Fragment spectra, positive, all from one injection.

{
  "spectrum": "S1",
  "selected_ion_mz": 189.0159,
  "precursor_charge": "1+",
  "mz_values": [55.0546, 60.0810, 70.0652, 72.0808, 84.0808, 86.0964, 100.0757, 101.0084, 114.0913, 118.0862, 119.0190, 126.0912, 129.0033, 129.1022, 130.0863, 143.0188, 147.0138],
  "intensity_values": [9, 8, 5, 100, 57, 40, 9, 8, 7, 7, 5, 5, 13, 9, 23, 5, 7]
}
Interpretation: No confident formula. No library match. It comes off at 0.3 min.

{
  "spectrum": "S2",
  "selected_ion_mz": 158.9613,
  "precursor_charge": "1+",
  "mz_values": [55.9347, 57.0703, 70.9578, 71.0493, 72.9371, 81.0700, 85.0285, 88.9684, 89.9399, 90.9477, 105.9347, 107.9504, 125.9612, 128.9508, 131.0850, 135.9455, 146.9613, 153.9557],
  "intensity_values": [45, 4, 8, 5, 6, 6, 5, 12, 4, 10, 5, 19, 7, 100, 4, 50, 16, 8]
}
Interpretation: Reads as iron adduct ion (FeC3H5NO3+). Confidence 0.97. It comes off at 0.2 min.

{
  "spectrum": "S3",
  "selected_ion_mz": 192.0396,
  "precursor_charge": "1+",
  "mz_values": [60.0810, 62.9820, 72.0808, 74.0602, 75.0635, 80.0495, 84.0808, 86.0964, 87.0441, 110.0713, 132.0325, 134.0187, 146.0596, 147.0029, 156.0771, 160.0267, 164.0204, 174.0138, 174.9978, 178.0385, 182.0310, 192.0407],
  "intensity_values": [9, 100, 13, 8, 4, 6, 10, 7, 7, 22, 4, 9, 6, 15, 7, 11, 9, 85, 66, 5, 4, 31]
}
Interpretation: Small ions: 87.0441 C4H7O2+. No confident formula. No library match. It comes off at 0.3 min.

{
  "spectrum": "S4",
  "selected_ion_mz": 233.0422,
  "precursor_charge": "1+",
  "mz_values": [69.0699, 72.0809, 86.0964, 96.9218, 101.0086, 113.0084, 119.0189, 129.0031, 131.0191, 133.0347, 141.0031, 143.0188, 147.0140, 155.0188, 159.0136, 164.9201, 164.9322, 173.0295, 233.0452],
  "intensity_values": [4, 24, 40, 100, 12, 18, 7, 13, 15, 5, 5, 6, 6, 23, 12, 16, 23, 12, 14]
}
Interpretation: Small ions: 72.0809 C4H10N+. No confident formula. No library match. It comes off at 0.3 min.

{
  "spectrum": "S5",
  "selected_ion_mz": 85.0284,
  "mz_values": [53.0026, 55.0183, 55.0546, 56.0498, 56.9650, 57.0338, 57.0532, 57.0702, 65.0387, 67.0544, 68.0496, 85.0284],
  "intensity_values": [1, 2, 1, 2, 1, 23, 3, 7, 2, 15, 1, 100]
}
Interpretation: C4H5O2+; most likely C4H4O2 as [M+H]+. No structure assigned. It comes off at 0.2 min.

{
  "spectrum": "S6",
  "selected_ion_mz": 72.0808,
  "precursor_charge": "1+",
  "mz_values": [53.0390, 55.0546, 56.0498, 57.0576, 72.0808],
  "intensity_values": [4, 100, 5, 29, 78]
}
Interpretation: Ion formula C4H10N+; adduct and structure open. Confidence 1.00. It comes off at 0.3 min.
Fragment ions: m/z 55.0546 C4H7+ | m/z 56.0498 C3H6N+ | m/z 72.0808 C4H10N+ precursor

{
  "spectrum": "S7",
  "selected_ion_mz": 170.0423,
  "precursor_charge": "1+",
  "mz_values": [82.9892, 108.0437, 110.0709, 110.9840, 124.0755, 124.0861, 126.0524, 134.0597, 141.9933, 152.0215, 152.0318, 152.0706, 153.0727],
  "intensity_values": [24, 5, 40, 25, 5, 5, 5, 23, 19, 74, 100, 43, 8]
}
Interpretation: Tentatively glutamic acid, NC(CCC(=O)O)C(=O)O (C5H9NO4, [M+Na]+). It comes off at 0.3 min.

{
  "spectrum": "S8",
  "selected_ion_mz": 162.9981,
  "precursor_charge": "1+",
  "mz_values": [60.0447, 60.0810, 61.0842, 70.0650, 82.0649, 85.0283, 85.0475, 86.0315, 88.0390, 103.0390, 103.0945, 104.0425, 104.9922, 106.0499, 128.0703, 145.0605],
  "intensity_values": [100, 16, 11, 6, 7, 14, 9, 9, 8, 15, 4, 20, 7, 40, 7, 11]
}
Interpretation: Likely inorganic or metal-containing ion. This scan alone may not settle the call. Confidence 0.78. It comes off at 0.2 min.

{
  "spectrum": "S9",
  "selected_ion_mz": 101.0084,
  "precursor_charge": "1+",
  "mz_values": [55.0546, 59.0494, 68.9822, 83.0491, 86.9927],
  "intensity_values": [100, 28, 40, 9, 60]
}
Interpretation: Reads as magnesium adduct ion (MgC2H5O3+). Confidence 0.97. It comes off at 0.3 min.

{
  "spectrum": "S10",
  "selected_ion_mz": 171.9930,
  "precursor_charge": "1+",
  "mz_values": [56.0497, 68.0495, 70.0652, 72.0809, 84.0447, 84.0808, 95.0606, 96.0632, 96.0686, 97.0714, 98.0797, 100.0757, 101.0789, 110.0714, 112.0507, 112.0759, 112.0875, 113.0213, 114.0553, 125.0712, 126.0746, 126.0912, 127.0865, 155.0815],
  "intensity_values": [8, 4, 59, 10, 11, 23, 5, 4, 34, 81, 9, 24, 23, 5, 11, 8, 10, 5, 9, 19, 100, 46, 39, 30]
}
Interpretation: Reads as iron adduct ion (FeC4H8N2O2+). This scan alone may not settle the call. Confidence 0.83. It comes off at 0.2 min.

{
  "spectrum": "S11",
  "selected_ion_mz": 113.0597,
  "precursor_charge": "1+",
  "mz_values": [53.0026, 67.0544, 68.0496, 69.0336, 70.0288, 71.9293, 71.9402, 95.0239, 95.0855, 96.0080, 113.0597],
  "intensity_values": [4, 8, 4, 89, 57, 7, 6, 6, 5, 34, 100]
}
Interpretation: Ion formula C6H9O2+; adduct and structure open. It comes off at 0.2 min.

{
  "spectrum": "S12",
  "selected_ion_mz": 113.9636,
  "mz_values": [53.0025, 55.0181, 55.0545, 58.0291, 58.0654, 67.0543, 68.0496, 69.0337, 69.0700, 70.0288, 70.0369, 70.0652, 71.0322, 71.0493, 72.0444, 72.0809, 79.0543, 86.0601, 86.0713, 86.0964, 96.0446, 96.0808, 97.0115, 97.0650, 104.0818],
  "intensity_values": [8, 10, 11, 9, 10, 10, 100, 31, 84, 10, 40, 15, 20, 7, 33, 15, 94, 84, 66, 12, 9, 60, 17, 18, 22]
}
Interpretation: Reads as iron adduct ion (FeC2H4NO+). This scan alone may not settle the call. Confidence 0.95. It comes off at 0.2 min.

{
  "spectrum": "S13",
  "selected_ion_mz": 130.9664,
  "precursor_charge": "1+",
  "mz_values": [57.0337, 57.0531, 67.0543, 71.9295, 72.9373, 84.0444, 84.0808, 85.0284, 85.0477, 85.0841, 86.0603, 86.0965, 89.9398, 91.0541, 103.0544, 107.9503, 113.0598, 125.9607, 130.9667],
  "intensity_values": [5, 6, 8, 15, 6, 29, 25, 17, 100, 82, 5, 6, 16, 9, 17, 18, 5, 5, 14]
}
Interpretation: Likely inorganic or metal-containing ion. This scan alone may not settle the call. Confidence 0.78. It comes off at 0.2 min.

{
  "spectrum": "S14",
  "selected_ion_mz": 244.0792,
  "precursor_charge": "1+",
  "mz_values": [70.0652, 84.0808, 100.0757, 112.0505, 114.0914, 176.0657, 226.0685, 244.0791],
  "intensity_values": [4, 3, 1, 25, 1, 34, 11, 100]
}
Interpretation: Ion formula C8H15NNaO6+; adduct and structure open. This scan alone may not settle the call. It comes off at 0.3 min.

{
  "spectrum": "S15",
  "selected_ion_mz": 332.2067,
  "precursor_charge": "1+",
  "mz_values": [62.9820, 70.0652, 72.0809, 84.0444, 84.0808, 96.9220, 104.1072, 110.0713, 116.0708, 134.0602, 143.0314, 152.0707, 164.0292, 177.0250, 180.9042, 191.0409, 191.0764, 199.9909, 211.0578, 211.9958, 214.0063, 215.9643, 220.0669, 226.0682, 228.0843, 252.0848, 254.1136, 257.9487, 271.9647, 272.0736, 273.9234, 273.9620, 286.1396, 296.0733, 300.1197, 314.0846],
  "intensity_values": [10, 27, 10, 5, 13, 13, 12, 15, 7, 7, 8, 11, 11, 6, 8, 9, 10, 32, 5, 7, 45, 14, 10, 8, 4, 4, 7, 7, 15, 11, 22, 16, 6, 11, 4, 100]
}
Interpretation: Ion formula probably C16H30NO6+. The call may need more than this one scan. Some main peaks are unassigned, so the spectrum may be mixed. It comes off at 0.2 min.

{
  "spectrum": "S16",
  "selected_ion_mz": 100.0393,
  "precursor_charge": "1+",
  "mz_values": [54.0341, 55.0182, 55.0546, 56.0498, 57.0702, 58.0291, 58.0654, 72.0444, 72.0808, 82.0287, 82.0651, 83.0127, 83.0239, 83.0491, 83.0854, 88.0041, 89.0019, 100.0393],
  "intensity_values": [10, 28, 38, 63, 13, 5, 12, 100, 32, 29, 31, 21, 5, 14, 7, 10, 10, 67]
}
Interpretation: Tentatively Succinimide, O=C1CCC(=O)N1 (C4H5NO2, [M+H]+). Confidence 0.55. It comes off at 0.2 min.
Fragment ions: m/z 54.0341 C3H4N+ | m/z 55.0182 C3H3O+ | m/z 56.0498 C3H6N+ | m/z 58.0291 C2H4NO+ | m/z 72.0444 C3H6NO+ | m/z 82.0287 C4H4NO+ | m/z 83.0127 C4H3O2+ | m/z 100.0393 C4H6NO2+ precursor
Ranked candidates for C4H5NO2 [M+H]+: Succinimide, O=C1CCC(=O)N1 (0.55) | 5-iminooxolan-2-one, N=C1CCC(=O)O1 (0.12) | none of these (0.33)

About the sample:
Source: Mus musculus
Acquired on: Q Exactive
Time: 89 days post infection
Treatment: uninfected control
Method: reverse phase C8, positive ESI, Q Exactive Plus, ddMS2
Material: colon contents
Dataset: Mice GIMap Large-Intestine Positive
